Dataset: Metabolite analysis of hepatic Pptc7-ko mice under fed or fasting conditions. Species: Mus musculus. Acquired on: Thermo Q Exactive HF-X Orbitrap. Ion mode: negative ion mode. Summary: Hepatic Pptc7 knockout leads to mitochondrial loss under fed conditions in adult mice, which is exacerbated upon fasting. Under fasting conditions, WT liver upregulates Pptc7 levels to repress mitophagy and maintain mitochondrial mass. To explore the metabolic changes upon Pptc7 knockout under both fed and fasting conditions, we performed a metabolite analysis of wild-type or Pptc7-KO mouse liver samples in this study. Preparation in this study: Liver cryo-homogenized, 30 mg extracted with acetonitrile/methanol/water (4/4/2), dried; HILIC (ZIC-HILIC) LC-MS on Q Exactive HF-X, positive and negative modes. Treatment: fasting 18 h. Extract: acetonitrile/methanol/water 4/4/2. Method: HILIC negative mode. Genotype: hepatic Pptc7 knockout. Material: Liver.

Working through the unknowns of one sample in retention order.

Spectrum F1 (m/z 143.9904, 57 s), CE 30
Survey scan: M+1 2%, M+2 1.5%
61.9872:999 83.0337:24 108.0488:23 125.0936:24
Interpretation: Likely inorganic or metal-containing ion. Estimated probability 0.65.

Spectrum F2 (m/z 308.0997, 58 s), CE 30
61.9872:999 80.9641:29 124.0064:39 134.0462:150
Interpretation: Tentative composition C12H14N5O5-. Estimated probability 0.75. The spectrum may be mixed.
Assigned peaks: 134.0462 C5H4N5-

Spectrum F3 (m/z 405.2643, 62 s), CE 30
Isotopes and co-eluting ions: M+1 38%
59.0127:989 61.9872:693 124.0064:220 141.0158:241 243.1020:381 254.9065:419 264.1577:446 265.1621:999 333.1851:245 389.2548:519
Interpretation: Tentative composition C24H37O5-. Much of the strong signal is not assigned to this ion.

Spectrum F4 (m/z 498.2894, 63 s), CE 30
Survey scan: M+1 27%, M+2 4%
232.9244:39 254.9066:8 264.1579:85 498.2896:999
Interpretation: [M-H]- of C26H45NO6S; a weak lead is Taurochenodeoxycholic acid, CC(CCC(=O)NCCS(=O)(=O)O)C1CCC2C3C(O)CC4CC(O)CCC4(C)C3CCC12C or something close to it. Estimated probability 0.57.
Assigned peaks: 498.2896 C26H44NO6S- (precursor) | 264.1579 C15H22NO3-

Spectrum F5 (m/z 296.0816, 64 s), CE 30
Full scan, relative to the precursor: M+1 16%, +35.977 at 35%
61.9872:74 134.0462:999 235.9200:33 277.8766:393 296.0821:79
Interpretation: [M-H]- of C11H15N5O3S; a weak lead is 5'-methylthioadenosine, CSCC1OC(n2cnc3c(N)ncnc32)C(O)C1O or something close to it. Estimated probability 0.62.
Assigned peaks: 296.0821 C11H14N5O3S- (precursor) | 134.0462 C5H4N5-
Chance of each structure for C11H15N5O3S [M-H]-: 5'-methylthioadenosine, CSCC1OC(n2cnc3c(N)ncnc32)C(O)C1O, p=0.39 | something else, p=0.61

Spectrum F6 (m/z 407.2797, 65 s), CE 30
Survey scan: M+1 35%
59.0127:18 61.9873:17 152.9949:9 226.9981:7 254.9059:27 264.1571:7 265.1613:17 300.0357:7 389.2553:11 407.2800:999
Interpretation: Tentative composition C24H39O5-. This scan alone may not settle the call.

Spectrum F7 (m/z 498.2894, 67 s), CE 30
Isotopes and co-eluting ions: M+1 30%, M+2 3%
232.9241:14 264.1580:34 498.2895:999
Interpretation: [M-H]- of C26H45NO6S; a weak lead is Taurochenodeoxycholic acid, CC(CCC(=O)NCCS(=O)(=O)O)C1CCC2C3C(O)CC4CC(O)CCC4(C)C3CCC12C or something close to it. Estimated probability 0.57.
Assigned peaks: 498.2895 C26H44NO6S- (precursor) | 264.1580 C15H22NO3-

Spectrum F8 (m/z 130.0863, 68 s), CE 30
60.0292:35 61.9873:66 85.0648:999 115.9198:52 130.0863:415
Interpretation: Tentative composition C6H12NO2-. Estimated probability 0.89. The spectrum may be mixed.
Assigned peaks: 130.0863 C6H12NO2- (precursor) | 85.0648 C5H9O- (CH3NO lost)

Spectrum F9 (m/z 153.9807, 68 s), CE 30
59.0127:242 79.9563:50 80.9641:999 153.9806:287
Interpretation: Ion C2H4NO5S-, likely [M-H]- of C2H5NO5S; structure open. Estimated probability 0.77.
Assigned peaks: 153.9806 C2H4NO5S- (precursor) | 80.9641 HO3S- (C2H3NO2 lost) | 59.0127 C2H3O2- (HNO3S lost)
Chance of each structure for C2H5NO5S [M-H]-: [(Z)-2-hydroxyethenyl] N-hydroxysulfamate, O=S(=O)(NO)OC=CO, p=0.09 | 2-amino-2-sulfoacetic acid, NC(C(=O)O)S(=O)(=O)O, p=0.07 | 3-(aminomethyl)dioxirane-3-sulfonic acid, NCC1(S(=O)(=O)O)OO1, p=0.07 | (2-amino-2-oxoethyl) hydrogen sulfate, NC(=O)COS(=O)(=O)O, p=0.06 | 2-amino-1-hydroxy-2-oxoethanesulfonic acid, NC(=O)C(O)S(=O)(=O)O, p=0.04 | something else, p=0.67

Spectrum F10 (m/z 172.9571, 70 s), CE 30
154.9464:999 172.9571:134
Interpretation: Likely inorganic or metal-containing ion. Estimated probability 0.80.

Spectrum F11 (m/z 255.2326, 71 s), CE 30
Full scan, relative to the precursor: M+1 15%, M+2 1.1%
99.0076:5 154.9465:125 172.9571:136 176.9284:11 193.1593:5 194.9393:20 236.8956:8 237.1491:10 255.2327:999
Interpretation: Ion C16H31O2-, likely [M-H]- of C16H32O2; structure open.

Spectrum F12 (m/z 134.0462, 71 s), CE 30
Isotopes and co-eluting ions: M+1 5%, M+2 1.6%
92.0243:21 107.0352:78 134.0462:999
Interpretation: [M-H]- of C5H5N5; best candidate, uncertain: Adenine, Nc1nc[nH]c2ncnc1-2. This scan alone may not settle the call. Estimated probability 0.54.
Assigned peaks: 134.0462 C5H4N5- (precursor) | 107.0352 C4H3N4- (HCN lost) | 92.0243 C4H2N3- (CH2N2 lost)
Chance of each structure for C5H5N5 [M-H]-: Adenine, Nc1nc[nH]c2ncnc1-2, p=0.54 | 1H-Pyrazolo[3,4-d]pyrimidin-4-amine, Nc1ncnc2[nH]ncc12, p=0.11 | 1,6-dihydroimidazo[4,5-e][1,2,4]triazepine, C1=NNC=Nc2nc[nH]c21, p=0.03 | something else, p=0.32

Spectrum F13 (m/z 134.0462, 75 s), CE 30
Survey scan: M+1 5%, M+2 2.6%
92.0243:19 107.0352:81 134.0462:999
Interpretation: [M-H]- of C5H5N5; best candidate, uncertain: Adenine, Nc1nc[nH]c2ncnc1-2. This scan alone may not settle the call. Estimated probability 0.54.
Assigned peaks: 134.0462 C5H4N5- (precursor) | 107.0352 C4H3N4- (HCN lost) | 92.0243 C4H2N3- (CH2N2 lost)
Chance of each structure for C5H5N5 [M-H]-: Adenine, Nc1nc[nH]c2ncnc1-2, p=0.54 | 1H-Pyrazolo[3,4-d]pyrimidin-4-amine, Nc1ncnc2[nH]ncc12, p=0.11 | 1,6-dihydroimidazo[4,5-e][1,2,4]triazepine, C1=NNC=Nc2nc[nH]c21, p=0.03 | something else, p=0.32

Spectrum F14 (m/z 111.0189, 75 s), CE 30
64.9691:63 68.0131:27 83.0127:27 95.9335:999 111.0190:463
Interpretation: Likely inorganic or metal-containing ion. Estimated probability 0.80. The spectrum may be mixed.

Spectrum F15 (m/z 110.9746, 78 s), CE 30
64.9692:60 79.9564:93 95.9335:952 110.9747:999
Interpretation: Likely inorganic or metal-containing ion. Estimated probability 0.80. The spectrum may be mixed.

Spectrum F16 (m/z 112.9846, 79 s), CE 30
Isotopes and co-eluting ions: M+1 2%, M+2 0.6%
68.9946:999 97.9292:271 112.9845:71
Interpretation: [M-H]- of C2HF3O2, probably Trifluoroacetic acid, O=C(O)C(F)(F)F. Estimated probability 0.82.
Assigned peaks: 112.9845 C2F3O2- (precursor) | 68.9946 CF3- (CO2 lost)
Chance of each structure for C2HF3O2 [M-H]-: Trifluoroacetic acid, O=C(O)C(F)(F)F, p=0.82 | something else, p=0.18

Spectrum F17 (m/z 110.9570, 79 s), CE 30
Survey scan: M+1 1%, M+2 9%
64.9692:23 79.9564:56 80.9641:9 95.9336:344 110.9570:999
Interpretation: [M-H]- of CH4O2S2; best candidate, uncertain: (sulfanylsulfonyl)methane, CS(=O)(=O)S. Estimated probability 0.53.
Assigned peaks: 110.9570 CH3O2S2- (precursor) | 64.9692 HO2S- (CH2S lost)
Chance of each structure for CH4O2S2 [M-H]-: (sulfanylsulfonyl)methane, CS(=O)(=O)S, p=0.53 | sulfinosulfanylmethane, CSS(=O)O, p=0.14 | something else, p=0.33

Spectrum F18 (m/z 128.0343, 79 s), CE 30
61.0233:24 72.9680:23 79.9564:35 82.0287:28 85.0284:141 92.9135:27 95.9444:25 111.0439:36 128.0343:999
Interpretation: The ion is C5H6NO3-. This scan alone may not settle the call. The spectrum may be mixed.

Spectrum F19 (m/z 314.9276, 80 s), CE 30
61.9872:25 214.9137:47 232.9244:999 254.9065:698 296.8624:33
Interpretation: Likely inorganic or metal-containing ion. Estimated probability 0.80.

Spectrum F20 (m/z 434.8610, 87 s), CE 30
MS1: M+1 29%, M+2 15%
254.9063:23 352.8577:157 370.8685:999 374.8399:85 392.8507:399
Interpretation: Likely inorganic or metal-containing ion. Estimated probability 0.80.

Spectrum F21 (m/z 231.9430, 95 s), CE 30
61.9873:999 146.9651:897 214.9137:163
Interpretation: Reads as salt cluster ion (N3O9Na2-). Estimated probability 0.97.

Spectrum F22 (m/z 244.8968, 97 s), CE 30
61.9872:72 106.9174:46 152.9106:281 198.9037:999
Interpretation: Likely inorganic or metal-containing ion. Estimated probability 0.80.

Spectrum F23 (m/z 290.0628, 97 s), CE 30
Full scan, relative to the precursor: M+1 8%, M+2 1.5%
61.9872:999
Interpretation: Likely inorganic or metal-containing ion. Estimated probability 0.80.

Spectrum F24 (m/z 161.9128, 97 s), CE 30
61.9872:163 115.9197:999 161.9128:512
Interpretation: Likely inorganic or metal-containing ion. This scan alone may not settle the call. Estimated probability 0.77.

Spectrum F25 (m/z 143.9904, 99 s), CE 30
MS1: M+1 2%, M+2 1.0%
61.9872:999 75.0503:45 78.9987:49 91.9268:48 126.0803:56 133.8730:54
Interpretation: Likely inorganic or metal-containing ion. Estimated probability 0.65.

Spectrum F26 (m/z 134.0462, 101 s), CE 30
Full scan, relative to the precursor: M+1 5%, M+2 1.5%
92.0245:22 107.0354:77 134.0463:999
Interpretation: Likely inorganic or metal-containing ion. This scan alone may not settle the call. Estimated probability 0.78.

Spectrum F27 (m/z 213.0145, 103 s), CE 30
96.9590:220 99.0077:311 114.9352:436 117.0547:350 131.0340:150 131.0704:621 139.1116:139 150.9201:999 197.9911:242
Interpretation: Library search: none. No confident formula. The spectrum may be mixed.

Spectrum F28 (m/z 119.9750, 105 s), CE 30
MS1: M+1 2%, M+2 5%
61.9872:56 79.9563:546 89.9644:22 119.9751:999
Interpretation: Tentative composition C2H2NO3S-. Estimated probability 0.84.
Assigned peaks: 119.9751 C2H2NO3S- (precursor) | 89.9644 CNO2S- (CH2O lost)

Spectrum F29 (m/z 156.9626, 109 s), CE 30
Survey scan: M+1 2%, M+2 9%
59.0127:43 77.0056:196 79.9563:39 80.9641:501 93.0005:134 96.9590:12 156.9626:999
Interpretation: [M-H]- of C2H6O4S2; best candidate, uncertain: 1-hydroxy-2-sulfosulfanylethane, O=S(=O)(O)SCCO. Likely class: Organic sulfuric acids and derivatives. Estimated probability 0.68.
Assigned peaks: 156.9626 C2H5O4S2- (precursor) | 93.0005 C2H5O2S- (O2S lost) | 80.9641 HO3S- (C2H4OS lost) | 77.0056 C2H5OS- (SO3 lost) | 59.0127 C2H3O2- (H2O2S2 lost)
Chance of each structure for C2H6O4S2 [M-H]-: 1-hydroxy-2-sulfosulfanylethane, O=S(=O)(O)SCCO, p=0.68 | sulfosulfanyloxyethane, CCOSS(=O)(=O)O, p=0.06 | something else, p=0.26

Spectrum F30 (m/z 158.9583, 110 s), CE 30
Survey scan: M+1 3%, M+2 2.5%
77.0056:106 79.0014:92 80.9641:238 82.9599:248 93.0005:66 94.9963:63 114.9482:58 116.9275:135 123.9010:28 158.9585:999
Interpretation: Likely inorganic or metal-containing ion. Estimated probability 0.80.

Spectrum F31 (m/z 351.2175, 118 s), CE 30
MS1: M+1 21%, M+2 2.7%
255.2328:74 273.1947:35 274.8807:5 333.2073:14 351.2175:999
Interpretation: Tentative composition C20H31O5-. This scan alone may not settle the call.

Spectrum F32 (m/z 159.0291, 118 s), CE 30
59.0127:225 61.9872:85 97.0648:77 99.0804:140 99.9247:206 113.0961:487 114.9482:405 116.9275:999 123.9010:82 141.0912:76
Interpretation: The ion is C6H7O5-. The spectrum may be mixed.

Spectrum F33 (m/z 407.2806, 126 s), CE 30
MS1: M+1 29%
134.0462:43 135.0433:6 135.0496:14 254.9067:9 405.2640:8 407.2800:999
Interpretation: Tentative composition C24H39O5-.

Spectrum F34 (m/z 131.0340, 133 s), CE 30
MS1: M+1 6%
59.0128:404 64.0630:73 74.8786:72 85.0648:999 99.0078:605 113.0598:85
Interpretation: The ion is C5H7O4-. This scan alone may not settle the call. Estimated probability 0.98.
Assigned peaks: 99.0078 C4H3O3- (CH4O lost) | 59.0128 C2H3O2- (C3H4O2 lost)
